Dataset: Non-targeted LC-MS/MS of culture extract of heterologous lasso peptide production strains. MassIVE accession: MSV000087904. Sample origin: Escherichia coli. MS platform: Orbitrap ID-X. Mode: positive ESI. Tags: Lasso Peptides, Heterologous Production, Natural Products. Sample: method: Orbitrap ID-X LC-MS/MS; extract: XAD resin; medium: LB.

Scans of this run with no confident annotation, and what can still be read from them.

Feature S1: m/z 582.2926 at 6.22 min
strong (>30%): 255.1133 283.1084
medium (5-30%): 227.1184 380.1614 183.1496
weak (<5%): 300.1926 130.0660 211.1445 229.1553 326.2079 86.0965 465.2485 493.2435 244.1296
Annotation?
Tentative composition C29H44NO11+. This scan alone may not settle the call. Much of the strong signal is not assigned to this ion.

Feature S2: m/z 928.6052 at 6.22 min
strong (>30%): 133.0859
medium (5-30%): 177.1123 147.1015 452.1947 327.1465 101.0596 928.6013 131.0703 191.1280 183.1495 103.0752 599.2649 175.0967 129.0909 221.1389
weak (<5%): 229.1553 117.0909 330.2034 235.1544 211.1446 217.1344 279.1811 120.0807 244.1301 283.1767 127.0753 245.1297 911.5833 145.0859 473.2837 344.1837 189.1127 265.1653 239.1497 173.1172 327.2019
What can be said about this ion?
Small ions: 147.1015 C7H15O3+, 133.0859 C6H13O3+, 131.0703 C6H11O3+, 129.0909 C7H13O2+. Possible markers: 133.0859 (polyethylene glycol unit). No formula scored well. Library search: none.

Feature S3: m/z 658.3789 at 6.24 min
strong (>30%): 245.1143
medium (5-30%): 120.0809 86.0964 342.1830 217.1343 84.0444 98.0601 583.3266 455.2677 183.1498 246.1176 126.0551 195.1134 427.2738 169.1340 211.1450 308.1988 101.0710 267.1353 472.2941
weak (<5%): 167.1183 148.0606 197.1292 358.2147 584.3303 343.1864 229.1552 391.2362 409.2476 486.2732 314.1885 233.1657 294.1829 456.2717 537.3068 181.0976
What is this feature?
Tentative composition C32H53N5NaO8+. Another ion of the same compound would help confirm this. Estimated probability 0.67.
Peak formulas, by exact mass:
- 427.2738 = C29H35N2O+
- 308.1988 = C19H27NNaO+
- 217.1343 = C13H17N2O+
- 195.1134 = C10H15N2O2+
- 183.1498 = C10H19N2O+
- 169.1340 = C9H17N2O+
- 167.1183 = C9H15N2O+
- 148.0606 = C5H10NO4+
- 126.0551 = C6H8NO2+
- 120.0809 = C8H10N+
- 101.0710 = C4H9N2O+
- 98.0601 = C5H8NO+
- 86.0964 = C5H12N+
- 84.0444 = C4H6NO+

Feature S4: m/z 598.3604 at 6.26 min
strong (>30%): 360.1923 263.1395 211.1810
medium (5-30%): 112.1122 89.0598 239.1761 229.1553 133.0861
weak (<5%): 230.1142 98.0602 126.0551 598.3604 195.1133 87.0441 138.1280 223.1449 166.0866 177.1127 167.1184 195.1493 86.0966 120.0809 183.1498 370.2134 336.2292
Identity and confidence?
Tentative composition C31H52NO10+. The call may need more than this one scan. Estimated probability 0.61.
Peak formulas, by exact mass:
- 598.3604 = precursor
- 360.1923 = C21H28O5+•
- 133.0861 = C6H13O3+
- 89.0598 = C4H9O2+
Possible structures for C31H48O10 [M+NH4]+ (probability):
- 0.20 CC(C)(c1ccc(OCCOCCOCCOCCO)cc1)c1ccc(OCCOCCOCCOCCO)cc1
- 0.04 CCC(c1ccc(OCCOCCOCCOCCO)cc1)c1ccc(OCCOCCOCCOCCO)cc1
- 0.76 something else

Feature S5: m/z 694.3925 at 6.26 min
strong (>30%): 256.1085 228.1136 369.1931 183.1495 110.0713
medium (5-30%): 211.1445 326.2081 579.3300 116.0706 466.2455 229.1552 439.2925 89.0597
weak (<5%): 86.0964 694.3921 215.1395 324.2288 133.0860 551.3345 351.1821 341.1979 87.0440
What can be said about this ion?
Small ions: 116.0706 C5H10NO2+, 110.0713 C5H8N3+, 89.0597 C4H9O2+. Possible markers: 110.0713 (histidine immonium). No formula scored well. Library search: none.

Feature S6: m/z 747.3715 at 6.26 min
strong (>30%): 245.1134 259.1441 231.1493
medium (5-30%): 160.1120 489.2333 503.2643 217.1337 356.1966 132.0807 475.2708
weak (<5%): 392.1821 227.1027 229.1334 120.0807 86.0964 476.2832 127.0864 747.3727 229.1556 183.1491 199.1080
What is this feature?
Small ions: 160.1120 C11H14N+, 132.0807 C9H10N+. No formula scored well. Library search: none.

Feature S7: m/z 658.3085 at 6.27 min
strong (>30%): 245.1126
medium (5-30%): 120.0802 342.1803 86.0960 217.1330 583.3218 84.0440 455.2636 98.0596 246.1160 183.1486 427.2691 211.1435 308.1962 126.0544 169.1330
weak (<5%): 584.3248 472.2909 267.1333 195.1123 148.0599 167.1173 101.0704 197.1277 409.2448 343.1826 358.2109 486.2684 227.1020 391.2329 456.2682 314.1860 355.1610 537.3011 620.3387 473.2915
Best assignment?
Small ions: 120.0802 C8H10N+, 86.0960 C5H12N+, 84.0440 C4H6NO+. Possible markers: 120.0802 (phenylalanine immonium). No formula scored well. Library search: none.

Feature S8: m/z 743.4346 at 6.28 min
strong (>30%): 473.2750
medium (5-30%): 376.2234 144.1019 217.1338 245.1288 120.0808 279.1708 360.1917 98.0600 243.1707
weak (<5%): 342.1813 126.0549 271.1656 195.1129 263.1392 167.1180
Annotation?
Small ions: 144.1019 C7H14NO2+, 120.0808 C8H10N+, 98.0600 C5H8NO+. Tentative formulas, best first: C37H63N2O13+ 0.14. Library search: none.

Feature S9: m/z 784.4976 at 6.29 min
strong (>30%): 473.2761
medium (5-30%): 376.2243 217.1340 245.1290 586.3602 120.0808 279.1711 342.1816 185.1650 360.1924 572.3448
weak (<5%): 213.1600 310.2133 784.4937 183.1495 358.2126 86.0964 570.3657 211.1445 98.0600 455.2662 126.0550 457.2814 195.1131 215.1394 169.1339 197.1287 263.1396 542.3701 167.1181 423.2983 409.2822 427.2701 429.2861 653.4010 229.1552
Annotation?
Likely formula C41H65N7O8 ([M+H]+, ion C41H66N7O8+). Estimated probability 0.74.
Peak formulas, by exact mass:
- 784.4937 = precursor
- 586.3602 = C31H48N5O6+
- 572.3448 = C30H46N5O6+
- 473.2761 = C25H37N4O5+
- 342.1816 = C19H24N3O3+
- 310.2133 = C16H28N3O3+
- 279.1711 = C15H23N2O3+
- 245.1290 = C14H17N2O2+
- 217.1340 = C13H17N2O+
- 213.1600 = C11H21N2O2+
- 185.1650 = C10H21N2O+
- 183.1495 = C10H19N2O+
- 120.0808 = C8H10N+

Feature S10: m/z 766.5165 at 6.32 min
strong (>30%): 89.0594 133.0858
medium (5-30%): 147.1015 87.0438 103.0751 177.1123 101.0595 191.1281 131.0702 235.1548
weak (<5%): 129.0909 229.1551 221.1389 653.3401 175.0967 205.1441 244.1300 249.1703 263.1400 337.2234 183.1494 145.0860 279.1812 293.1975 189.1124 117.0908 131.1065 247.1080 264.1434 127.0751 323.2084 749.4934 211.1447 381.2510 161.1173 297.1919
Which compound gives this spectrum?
Likely formula C35H72O16 ([M+NH4]+, ion C35H76NO16+). This scan alone may not settle the call. Estimated probability 0.79.
Peak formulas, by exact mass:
- 235.1548 = C11H23O5+
- 191.1281 = C9H19O4+
- 177.1123 = C8H17O4+
- 147.1015 = C7H15O3+
- 133.0858 = C6H13O3+
- 131.0702 = C6H11O3+
- 129.0909 = C7H13O2+
- 103.0751 = C5H11O2+
- 101.0595 = C5H9O2+
- 89.0594 = C4H9O2+
- 87.0438 = C4H7O2+

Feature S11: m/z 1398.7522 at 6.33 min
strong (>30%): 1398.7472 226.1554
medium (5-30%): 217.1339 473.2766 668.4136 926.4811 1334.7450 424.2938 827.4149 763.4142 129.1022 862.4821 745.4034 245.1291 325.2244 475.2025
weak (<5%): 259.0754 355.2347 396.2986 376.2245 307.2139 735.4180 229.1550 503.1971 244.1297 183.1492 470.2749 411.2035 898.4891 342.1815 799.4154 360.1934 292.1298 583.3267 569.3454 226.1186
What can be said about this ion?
Tentative composition C66H104N13O20+. Another ion of the same compound would help confirm this. Estimated probability 0.67.
Peak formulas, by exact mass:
- 1398.7472 = precursor
- 342.1815 = C19H24N3O3+
- 325.2244 = C16H29N4O3+
- 307.2139 = C16H27N4O2+
- 245.1291 = C14H17N2O2+
- 229.1550 = C11H21N2O3+
- 226.1554 = C11H20N3O2+
- 226.1186 = C10H16N3O3+
- 217.1339 = C13H17N2O+
- 183.1492 = C10H19N2O+
- 129.1022 = C6H13N2O+

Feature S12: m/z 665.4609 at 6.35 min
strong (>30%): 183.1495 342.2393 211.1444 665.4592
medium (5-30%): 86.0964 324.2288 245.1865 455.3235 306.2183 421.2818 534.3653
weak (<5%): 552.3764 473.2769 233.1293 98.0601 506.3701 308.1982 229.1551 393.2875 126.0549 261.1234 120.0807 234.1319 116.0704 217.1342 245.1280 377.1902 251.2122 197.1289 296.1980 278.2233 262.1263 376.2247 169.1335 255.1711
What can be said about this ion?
Likely formula C34H60N6O7 ([M+H]+, ion C34H61N6O7+). Estimated probability 0.78.
Peak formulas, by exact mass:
- 665.4592 = precursor
- 552.3764 = C28H50N5O6+
- 534.3653 = C28H48N5O5+
- 455.3235 = C23H43N4O5+
- 421.2818 = C22H37N4O4+
- 342.2393 = C17H32N3O4+
- 324.2288 = C17H30N3O3+
- 306.2183 = C17H28N3O2+
- 245.1865 = C12H25N2O3+
- 211.1444 = C11H19N2O2+
- 183.1495 = C10H19N2O+
- 86.0964 = C5H12N+

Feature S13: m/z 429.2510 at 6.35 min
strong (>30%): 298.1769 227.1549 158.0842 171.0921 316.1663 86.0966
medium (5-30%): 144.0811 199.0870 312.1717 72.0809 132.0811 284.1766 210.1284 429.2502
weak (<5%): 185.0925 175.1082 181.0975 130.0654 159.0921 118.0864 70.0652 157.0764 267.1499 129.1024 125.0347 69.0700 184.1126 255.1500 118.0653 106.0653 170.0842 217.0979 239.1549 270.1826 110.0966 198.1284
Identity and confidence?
Likely formula C23H32N4O4 ([M+H]+, ion C23H33N4O4+). Estimated probability 0.83.
Peak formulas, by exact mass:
- 429.2502 = precursor
- 316.1663 = C17H22N3O3+
- 312.1717 = C18H22N3O2+
- 298.1769 = C14H24N3O4+
- 284.1766 = C17H22N3O+
- 227.1549 = C15H19N2+
- 210.1284 = C15H16N+
- 199.0870 = C12H11N2O+
- 185.0925 = C8H13N2O3+
- 181.0975 = C9H13N2O2+
- 175.1082 = C7H15N2O3+
- 171.0921 = C11H11N2+
- 158.0842 = C10H10N2+•
- 144.0811 = C10H10N+
- 132.0811 = C9H10N+
- 86.0966 = C5H12N+
- 72.0809 = C4H10N+

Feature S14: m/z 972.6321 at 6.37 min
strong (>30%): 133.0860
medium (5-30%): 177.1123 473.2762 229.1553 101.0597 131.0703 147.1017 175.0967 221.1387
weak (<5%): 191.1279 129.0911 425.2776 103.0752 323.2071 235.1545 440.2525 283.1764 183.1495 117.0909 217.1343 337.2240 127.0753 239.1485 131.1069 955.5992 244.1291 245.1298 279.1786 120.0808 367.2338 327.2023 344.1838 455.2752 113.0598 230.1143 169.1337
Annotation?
Small ions: 147.1017 C7H15O3+, 133.0860 C6H13O3+, 131.0703 C6H11O3+, 101.0597 C5H9O2+. Possible markers: 133.0860 (polyethylene glycol unit). No formula scored well. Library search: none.

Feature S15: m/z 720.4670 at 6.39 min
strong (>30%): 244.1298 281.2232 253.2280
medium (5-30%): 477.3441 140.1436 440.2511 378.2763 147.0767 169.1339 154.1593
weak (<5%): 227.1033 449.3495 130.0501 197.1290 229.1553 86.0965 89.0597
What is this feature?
Small ions: 169.1339 C9H17N2O+, 154.1593 C10H20N+, 147.0767 C5H11N2O3+, 140.1436 C9H18N+. No formula scored well. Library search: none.

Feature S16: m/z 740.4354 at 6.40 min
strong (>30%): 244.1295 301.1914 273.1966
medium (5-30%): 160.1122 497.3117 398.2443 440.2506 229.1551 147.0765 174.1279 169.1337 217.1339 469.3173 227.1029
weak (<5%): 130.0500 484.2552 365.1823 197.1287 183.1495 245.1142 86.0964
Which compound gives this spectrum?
Small ions: 174.1279 C12H16N+, 169.1337 C9H17N2O+, 160.1122 C11H14N+, 147.0765 C5H11N2O3+. No formula scored well. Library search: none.
